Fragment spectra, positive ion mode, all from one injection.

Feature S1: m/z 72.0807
(53.0388, 3) (55.0181, 2) (55.0544, 100)(C4H7+ (loss of NH3)) (56.0496, 5)(C3H6N+ (loss of CH4)) (57.0575, 30) (72.0807, 75)(precursor)
Assignment: The ion is C4H10N+. Estimated probability 1.00. tR 149 s.

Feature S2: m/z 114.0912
(52.9880, 1) (56.0496, 1) (57.0700, 1) (60.0445, 8)(C2H6NO+ (loss of C4H6)) (70.0651, 100)(C4H8N+ (loss of C2H4O)) (71.0491, 1) (71.0854, 4)(C5H11+ (loss of HNCO)) (72.0444, 2) (74.0600, 7)(C3H8NO+ (loss of C3H4)) (74.0962, 1) (74.9375, 2) (88.0756, 6)(C4H10NO+ (loss of C2H2)) (92.9719, 1) (98.0598, 1) (100.8567, 1)
Assignment: C6H12NO+; most likely C6H11NO as [M+H]+. No structure assigned. Estimated probability 0.79. tR 149 s.
Structure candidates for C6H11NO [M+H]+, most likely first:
2,4,5-trimethyl-2,5-dihydro-1,3-oxazole, CC1=NC(C)OC1C, p=20%
something else, p=80%

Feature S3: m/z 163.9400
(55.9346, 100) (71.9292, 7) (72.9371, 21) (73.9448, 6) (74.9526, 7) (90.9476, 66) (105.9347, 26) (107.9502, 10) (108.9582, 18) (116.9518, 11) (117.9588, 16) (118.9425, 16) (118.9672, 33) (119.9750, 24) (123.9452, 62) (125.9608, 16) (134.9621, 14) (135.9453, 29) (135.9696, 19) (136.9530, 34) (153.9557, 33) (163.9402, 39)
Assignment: Likely inorganic or metal-containing ion. Estimated probability 0.80. tR 150 s.

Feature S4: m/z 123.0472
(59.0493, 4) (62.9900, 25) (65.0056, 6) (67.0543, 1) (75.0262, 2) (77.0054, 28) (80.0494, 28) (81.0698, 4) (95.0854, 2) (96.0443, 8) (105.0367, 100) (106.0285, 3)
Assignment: Candidate ion formulas, none certain: C4H11O2S+ 0.82. The first would be C4H10O2S as [M+H]+. Assuming C4H11O2S+: fragment formulas: 105.0367 C4H9OS+, 77.0054 C2H5OS+, 65.0056 CH5OS+, 62.9900 CH3OS+, 59.0493 C3H7O+. Mass differences fit H2O to 105.0367, C2H6O to 77.0054. tR 155 s.

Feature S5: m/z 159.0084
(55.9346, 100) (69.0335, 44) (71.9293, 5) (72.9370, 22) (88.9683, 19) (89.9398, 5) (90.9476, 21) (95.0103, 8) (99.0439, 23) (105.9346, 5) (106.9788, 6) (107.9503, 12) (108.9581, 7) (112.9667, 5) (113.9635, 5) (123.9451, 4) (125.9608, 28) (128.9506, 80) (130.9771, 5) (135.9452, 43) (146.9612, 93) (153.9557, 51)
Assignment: The ion is C4H8NaO3S+. This ion alone may not settle the call. Much of the strong signal is not assigned to this ion. tR 155 s.

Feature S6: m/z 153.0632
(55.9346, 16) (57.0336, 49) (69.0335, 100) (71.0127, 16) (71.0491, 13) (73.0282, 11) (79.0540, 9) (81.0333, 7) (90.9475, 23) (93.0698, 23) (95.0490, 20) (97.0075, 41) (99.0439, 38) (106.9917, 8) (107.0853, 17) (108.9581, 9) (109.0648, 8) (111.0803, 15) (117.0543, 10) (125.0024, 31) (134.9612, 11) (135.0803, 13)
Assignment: Fragments with one fitting formula: 99.0439 C5H7O2+, 73.0282 C3H5O2+, 71.0491 C4H7O+, 71.0127 C3H3O2+, 69.0335 C4H5O+, 57.0336 C3H5O+. tR 156 s.

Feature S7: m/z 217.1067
(55.0544, 10)(C4H7+) (70.0650, 6) (83.0490, 20)(C5H7O+) (85.0648, 3) (87.0440, 3) (89.0233, 3) (89.0596, 16)(C4H9O2+) (101.0596, 16)(C5H9O2+) (111.0439, 55)(C6H7O2+) (116.0705, 3) (127.0750, 5)(C7H11O2+ (loss of C3H6O3)) (129.0544, 30)(C6H9O3+ (loss of C4H8O2)) (147.0649, 3) (155.0701, 87)(C8H11O3+ (loss of C2H6O2)) (157.0967, 2) (158.0808, 10) (173.0807, 100)(C8H13O4+ (loss of C2H4O)) (175.1189, 3) (188.9242, 3) (199.0965, 10)(C10H15O4+ (loss of H2O)) (200.1028, 4) (217.1068, 86)(precursor)
Assignment: [M+H]+ of C10H16O5; best candidate, uncertain: Lactone G (AA-DEG), O=C1CCCCC(=O)OCCOCCO1. Estimated probability 0.61. tR 158 s.
Structure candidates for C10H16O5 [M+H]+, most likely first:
Lactone G (AA-DEG), O=C1CCCCC(=O)OCCOCCO1, p=61%
something else, p=39%

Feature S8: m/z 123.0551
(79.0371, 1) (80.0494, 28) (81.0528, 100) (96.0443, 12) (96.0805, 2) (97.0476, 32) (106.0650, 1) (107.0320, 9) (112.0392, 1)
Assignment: The ion is C6H7N2O+. Much of the strong signal is not assigned to this ion. tR 160 s.

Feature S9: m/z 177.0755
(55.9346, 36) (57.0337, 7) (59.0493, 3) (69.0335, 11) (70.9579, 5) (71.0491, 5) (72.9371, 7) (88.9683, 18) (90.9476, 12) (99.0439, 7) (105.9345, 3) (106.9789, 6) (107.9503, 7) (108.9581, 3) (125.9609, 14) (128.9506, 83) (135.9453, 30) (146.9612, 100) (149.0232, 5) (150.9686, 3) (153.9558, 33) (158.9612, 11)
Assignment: C7H13O5+; most likely C7H12O5 as [M+H]+. No structure assigned. Much of the strong signal is not assigned to this ion. tR 164 s.

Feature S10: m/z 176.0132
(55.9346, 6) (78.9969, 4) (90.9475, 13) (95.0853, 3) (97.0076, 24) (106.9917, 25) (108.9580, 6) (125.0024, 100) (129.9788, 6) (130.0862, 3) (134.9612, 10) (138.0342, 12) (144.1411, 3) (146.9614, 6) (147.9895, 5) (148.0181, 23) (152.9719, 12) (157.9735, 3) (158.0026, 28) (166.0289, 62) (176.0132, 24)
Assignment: Mass differences fit H2O to 158.0026, CO to 148.0181. tR 165 s.

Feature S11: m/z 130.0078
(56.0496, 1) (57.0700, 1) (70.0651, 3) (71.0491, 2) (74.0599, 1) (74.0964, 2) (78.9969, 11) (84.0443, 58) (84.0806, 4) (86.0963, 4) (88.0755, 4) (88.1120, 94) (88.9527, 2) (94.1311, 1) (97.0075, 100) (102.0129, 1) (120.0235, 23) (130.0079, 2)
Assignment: Not annotated. tR 170 s.

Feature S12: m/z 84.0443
(50.9143, 1) (56.0497, 17)(C3H6N+ (loss of CO)) (67.0102, 1) (68.8910, 1) (79.0265, 1) (84.0443, 100)(precursor)
Assignment: C4H6NO+; most likely C4H5NO as [M+H]+. No structure assigned. Estimated probability 0.90. tR 171 s.
Structure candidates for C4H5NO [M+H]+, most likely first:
3-methylideneazetidin-2-one, C=C1CNC1=O, p=9%
allyl isocyanate, C=CCN=C=O, p=4%
3-ethenylaziridin-2-one, C=CC1NC1=O, p=4%
something else, p=83%

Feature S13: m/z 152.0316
(59.0493, 100)(C3H7O+ (loss of C2NNaO2)) (73.0282, 7)(C3H5O2+ (loss of C2H2NNaO)) (80.0246, 4) (89.0596, 6) (90.0630, 7) (91.0855, 3) (97.0074, 3) (107.9599, 4) (117.0906, 5) (124.0181, 4) (124.0757, 3) (125.0022, 13) (133.9497, 6) (134.0596, 4) (135.1014, 4) (137.1506, 4) (152.0316, 10)(precursor)
Assignment: C5H7NNaO3+; most likely C5H7NO3 as [M+Na]+. No structure assigned. This ion alone may not settle the call. Estimated probability 0.76. tR 174 s.

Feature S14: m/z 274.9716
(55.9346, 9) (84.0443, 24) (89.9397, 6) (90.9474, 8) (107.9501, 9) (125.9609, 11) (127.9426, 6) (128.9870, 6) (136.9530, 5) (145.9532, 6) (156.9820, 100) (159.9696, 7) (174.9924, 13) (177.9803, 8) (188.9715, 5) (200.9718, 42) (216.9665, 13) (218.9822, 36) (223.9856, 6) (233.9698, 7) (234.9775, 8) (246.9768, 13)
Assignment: Likely inorganic or metal-containing ion. Estimated probability 0.80. tR 177 s.

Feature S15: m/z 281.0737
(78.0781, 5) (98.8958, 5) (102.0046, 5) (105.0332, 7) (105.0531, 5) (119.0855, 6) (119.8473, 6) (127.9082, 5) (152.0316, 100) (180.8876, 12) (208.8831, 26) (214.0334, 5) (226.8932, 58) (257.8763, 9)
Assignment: Mass differences fit C5H7NO3 to 152.0316. tR 177 s.

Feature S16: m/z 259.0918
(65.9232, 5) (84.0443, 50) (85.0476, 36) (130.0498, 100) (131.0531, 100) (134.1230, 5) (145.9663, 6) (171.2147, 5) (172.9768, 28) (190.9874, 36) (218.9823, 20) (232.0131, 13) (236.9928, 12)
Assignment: The ion at 130.0498 would be the monomer if this is a proton-bound dimer. Mass differences fit C5H7NO3 to 130.0498. Fragments with one fitting formula: 130.0498 C5H8NO3+, 84.0443 C4H6NO+. Often a marker: 84.0443 (glutamate or glutamine fragment); isomers are possible. tR 178 s.

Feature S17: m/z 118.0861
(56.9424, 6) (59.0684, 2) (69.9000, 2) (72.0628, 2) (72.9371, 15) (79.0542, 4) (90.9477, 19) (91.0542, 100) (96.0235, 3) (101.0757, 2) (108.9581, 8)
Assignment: Ion formula probably C5H12NO2+. Much of the strong signal is not assigned to this ion. tR 182 s.

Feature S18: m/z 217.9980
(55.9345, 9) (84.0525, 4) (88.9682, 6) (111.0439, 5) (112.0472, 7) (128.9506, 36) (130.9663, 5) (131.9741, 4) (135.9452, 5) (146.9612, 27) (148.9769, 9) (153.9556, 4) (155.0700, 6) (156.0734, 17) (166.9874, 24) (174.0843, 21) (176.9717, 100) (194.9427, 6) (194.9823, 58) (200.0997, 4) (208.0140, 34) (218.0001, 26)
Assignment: Likely inorganic or metal-containing ion. Estimated probability 0.80. tR 184 s.

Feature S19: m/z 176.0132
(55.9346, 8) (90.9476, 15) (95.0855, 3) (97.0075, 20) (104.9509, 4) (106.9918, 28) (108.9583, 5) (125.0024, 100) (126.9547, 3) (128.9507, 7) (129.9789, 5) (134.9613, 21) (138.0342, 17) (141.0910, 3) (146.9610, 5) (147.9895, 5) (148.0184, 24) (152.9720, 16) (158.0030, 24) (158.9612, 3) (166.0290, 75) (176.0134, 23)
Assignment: Mass differences fit H2O to 158.0030, CO to 148.0184. tR 188 s.

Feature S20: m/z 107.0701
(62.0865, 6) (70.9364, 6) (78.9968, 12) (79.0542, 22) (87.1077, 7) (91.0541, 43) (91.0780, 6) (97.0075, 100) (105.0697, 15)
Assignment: C4H11O3+; most likely C4H10O3 as [M+H]+. No structure assigned. Much of the strong signal is not assigned to this ion. tR 189 s.

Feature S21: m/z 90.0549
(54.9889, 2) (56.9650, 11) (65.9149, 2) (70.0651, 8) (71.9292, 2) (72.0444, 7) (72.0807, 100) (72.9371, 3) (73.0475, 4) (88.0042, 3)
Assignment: The ion is C3H8NO2+. tR 193 s.

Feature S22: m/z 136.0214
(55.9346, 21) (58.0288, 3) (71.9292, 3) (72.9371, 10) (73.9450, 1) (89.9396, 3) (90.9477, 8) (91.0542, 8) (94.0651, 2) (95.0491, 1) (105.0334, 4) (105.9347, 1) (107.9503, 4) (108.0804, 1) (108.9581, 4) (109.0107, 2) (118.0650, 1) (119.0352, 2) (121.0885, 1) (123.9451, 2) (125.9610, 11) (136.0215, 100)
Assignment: Likely inorganic or metal-containing ion. Estimated probability 0.80. tR 198 s.

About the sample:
Species: Komagataella phaffii
MS platform: Q Exactive HF
Method: reverse phase, positive mode, DDA, Q Exactive HF
Dataset: Komagataella phaffii metabolites RP ACN
MassIVE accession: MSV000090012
